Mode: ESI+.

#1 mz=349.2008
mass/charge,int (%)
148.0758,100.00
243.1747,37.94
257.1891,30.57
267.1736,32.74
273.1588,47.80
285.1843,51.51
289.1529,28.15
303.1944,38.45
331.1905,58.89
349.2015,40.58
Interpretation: Likely formula C20H28O5 ([M+H]+, ion C20H29O5+). Estimated probability 0.97. tR 233 s.
Annotated peaks: m/z 243.1747 C17H23O+ | m/z 257.1891 C18H25O+ (C2H4O4 lost) | m/z 267.1736 C19H23O+ (CH6O4 lost) | m/z 285.1843 C19H25O2+ (CH2O2 + H2O lost) | m/z 303.1944 C19H27O3+ (CH2O2 lost) | m/z 331.1905 C20H27O4+ (H2O lost) | m/z 349.2015 C20H29O5+ precursor
Chance of each structure for C20H28O5 [M+H]+: Gibberellin A53, C=C1CC23CC1(O)CCC2C1(C)CCCC(C)(C(=O)O)C1C3C(=O)O 0.08 | C=C1CC(=O)C2C(C)(C(=O)O)CCCC2(C)C1CCC(C)=CC(=O)O 0.03 | other 0.89

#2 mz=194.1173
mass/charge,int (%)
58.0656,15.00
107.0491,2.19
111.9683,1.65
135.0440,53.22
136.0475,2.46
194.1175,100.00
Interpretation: Tentatively (4-carboxyphenyl)methyl-trimethylazanium, C[N+](C)(C)Cc1ccc(C(=O)O)cc1 (C11H16NO2, [M]+). Estimated probability 0.58. tR 235 s.
Annotated peaks: m/z 58.0656 C3H8N+ | m/z 107.0491 C7H7O+ (C4H9NO lost) | m/z 135.0440 C8H7O2+ (C3H9N lost) | m/z 194.1175 C11H16NO2+ precursor
Chance of each structure for C11H16NO2 [M]+: (4-carboxyphenyl)methyl-trimethylazanium, C[N+](C)(C)Cc1ccc(C(=O)O)cc1 0.58 | (3-carboxyphenyl)methyl-trimethylazanium, C[N+](C)(C)Cc1cccc(C(=O)O)c1 0.06 | other 0.36

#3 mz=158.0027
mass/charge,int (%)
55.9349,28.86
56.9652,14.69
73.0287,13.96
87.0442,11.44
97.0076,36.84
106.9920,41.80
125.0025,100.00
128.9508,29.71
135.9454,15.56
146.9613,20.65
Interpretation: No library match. No confident formula. tR 236 s.

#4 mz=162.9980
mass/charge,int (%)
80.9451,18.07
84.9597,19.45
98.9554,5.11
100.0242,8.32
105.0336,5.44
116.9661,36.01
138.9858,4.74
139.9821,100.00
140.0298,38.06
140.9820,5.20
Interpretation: Likely inorganic or metal-containing ion. Estimated probability 0.80. tR 237 s.

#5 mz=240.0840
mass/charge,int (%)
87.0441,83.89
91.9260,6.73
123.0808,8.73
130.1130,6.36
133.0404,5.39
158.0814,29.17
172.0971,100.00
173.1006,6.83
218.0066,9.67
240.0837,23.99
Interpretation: Likely formula C9H15NO5 ([M+Na]+, ion C9H15NNaO5+). This ion alone may not settle the call. Estimated probability 0.75. tR 238 s.
Annotated peaks: m/z 87.0441 C4H7O2+ | m/z 123.0808 C8H11O+ | m/z 158.0814 C7H12NO3+ (C2H3NaO2 lost) | m/z 172.0971 C8H14NO3+ (CHNaO2 lost) | m/z 240.0837 C9H15NNaO5+ precursor

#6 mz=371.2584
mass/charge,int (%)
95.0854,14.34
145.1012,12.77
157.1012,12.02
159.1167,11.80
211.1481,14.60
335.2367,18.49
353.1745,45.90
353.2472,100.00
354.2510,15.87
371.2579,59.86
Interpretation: Likely formula C24H38O5 ([M+H-2H2O]+, ion C24H35O3+). Likely class: Steroids and steroid derivatives. Estimated probability 0.78. tR 238 s.
Annotated peaks: m/z 95.0854 C7H11+ | m/z 145.1012 C11H13+ | m/z 157.1012 C12H13+ | m/z 159.1167 C12H15+ | m/z 211.1481 C16H19+ | m/z 335.2367 C24H31O+ (2 H2O lost) | m/z 353.2472 C24H33O2+ (H2O lost) | m/z 371.2579 C24H35O3+ precursor
Chance of each structure for C24H38O5 [M+H-2H2O]+: CC(CCC(=O)O)C1CCC2C3C(=CC(O)C12C)C1(C)CCC(O)CC1CC3O 0.12 | CC(CCC(=O)O)C1CCC2C3C(=O)C(O)C4CC(O)CCC4(C)C3CCC12C 0.10 | CC(CCC(=O)O)C1CCC2C3C(O)C=C4CC(O)CCC4(C)C3C(O)CC12C 0.03 | other 0.75

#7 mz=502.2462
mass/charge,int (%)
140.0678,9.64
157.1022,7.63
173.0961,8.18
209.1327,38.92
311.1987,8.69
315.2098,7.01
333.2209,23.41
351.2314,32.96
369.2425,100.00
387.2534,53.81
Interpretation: Likely formula C24H36O8S ([M+NH4]+, ion C24H40NO8S+). tR 243 s.

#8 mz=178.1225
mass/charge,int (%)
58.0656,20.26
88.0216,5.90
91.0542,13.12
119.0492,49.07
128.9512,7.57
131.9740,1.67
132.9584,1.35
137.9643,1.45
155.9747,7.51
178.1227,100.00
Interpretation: Composition C11H16NO+; not identified further. This scan alone may not settle the call. Estimated probability 0.98. tR 244 s.
Annotated peaks: m/z 58.0656 C3H8N+ | m/z 91.0542 C7H7+ (C4H9NO lost) | m/z 119.0492 C8H7O+ (C3H9N lost) | m/z 178.1227 C11H16NO+ precursor
Chance of each structure for C11H16NO [M]+: (2-formylphenyl)methyl-trimethylazanium, C[N+](C)(C)Cc1ccccc1C=O 0.25 | trimethyl(phenacyl)azanium, C[N+](C)(C)CC(=O)c1ccccc1 0.15 | (3-formylphenyl)methyl-trimethylazanium, C[N+](C)(C)Cc1cccc(C=O)c1 0.09 | (4-formylphenyl)methyl-trimethylazanium, C[N+](C)(C)Cc1ccc(C=O)cc1 0.06 | other 0.45

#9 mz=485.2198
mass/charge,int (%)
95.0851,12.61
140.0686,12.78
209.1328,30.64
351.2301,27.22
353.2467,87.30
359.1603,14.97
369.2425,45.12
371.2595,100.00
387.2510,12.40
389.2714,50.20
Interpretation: Best ion formula, uncertain: C24H37O8S+. This scan alone may not settle the call. Much of the strong signal is not assigned to this ion. tR 244 s.

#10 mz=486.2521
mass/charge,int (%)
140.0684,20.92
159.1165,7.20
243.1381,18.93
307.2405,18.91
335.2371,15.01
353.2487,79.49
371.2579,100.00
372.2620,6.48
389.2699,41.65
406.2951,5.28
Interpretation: Likely formula C24H36O7S ([M+NH4]+, ion C24H40NO7S+). tR 245 s.

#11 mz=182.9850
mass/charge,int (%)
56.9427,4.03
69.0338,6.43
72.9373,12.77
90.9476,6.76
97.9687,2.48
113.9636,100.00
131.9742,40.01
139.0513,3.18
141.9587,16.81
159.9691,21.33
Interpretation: Likely inorganic or metal-containing ion. Estimated probability 0.80. tR 246 s.

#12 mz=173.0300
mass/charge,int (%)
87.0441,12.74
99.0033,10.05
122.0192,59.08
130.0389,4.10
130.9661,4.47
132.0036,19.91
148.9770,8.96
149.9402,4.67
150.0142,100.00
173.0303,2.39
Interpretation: Likely inorganic or metal-containing ion. This scan alone may not settle the call. Estimated probability 0.78. tR 246 s.

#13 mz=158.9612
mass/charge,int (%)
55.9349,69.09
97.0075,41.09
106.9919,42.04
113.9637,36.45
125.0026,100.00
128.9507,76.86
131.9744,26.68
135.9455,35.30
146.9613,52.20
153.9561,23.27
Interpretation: Likely inorganic or metal-containing ion. Estimated probability 0.80. tR 248 s.

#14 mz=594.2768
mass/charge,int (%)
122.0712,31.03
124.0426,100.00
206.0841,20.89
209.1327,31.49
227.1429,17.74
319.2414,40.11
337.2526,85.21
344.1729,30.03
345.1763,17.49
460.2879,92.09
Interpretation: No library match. No confident formula. Small ions: 122.0712 C6H8N3+. tR 248 s.

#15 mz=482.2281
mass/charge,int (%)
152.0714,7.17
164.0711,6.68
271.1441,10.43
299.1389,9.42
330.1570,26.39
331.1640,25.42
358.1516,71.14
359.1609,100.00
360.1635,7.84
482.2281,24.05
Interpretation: Likely formula C26H31N3O6 ([M+H]+, ion C26H32N3O6+). This scan alone may not settle the call. Estimated probability 0.71. tR 248 s.
Annotated peaks: m/z 152.0714 C8H10NO2+ | m/z 164.0711 C9H10NO2+ | m/z 271.1441 C16H19N2O2+ | m/z 299.1389 C17H19N2O3+ | m/z 330.1570 C18H22N2O4+• | m/z 331.1640 C18H23N2O4+ | m/z 358.1516 C19H22N2O5+• | m/z 359.1609 C19H23N2O5+ | m/z 482.2281 C26H32N3O6+ precursor

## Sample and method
Source: Mus musculus
MS platform: Q Exactive
Study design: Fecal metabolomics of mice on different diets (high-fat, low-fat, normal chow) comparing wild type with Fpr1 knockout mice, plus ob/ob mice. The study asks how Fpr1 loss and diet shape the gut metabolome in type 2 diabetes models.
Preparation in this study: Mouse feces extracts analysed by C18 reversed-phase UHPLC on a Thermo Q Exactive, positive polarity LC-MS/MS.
Sample: genotype: Fpr1 knockout; medium: low-fat diet; material: feces
Study: SEED - Fpr1
Keywords: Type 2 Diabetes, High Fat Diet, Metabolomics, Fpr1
